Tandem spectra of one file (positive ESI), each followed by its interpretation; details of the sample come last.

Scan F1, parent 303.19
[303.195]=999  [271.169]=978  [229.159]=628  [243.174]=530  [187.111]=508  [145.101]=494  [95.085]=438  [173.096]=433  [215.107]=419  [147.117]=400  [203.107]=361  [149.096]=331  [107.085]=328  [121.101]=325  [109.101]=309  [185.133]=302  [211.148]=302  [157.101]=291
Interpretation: Small ions: 157.101 C12H13+, 147.117 C11H15+, 121.101 C9H13+, 109.101 C8H13+, 107.085 C8H11+, 95.085 C7H11+. RT = 10.9 min

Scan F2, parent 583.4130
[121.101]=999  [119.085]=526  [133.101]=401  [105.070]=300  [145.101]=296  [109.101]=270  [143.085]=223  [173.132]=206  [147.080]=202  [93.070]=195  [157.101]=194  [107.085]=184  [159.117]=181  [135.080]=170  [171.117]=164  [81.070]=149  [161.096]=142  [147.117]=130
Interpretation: Small ions: 173.132 C13H17+, 171.117 C13H15+, 159.117 C12H15+, 157.101 C12H13+, 147.117 C11H15+, 143.085 C11H11+, 135.080 C9H11O+, 133.101 C10H13+, 121.101 C9H13+, 119.085 C9H11+, 109.101 C8H13+, 107.085 C8H11+, 105.070 C8H9+, 93.070 C7H9+, 81.070 C6H9+. RT = 12.1 min

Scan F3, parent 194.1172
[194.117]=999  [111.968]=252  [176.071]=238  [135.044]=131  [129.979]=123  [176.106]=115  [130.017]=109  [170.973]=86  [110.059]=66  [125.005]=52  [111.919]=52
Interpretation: Unknown. RT = 15.0 min
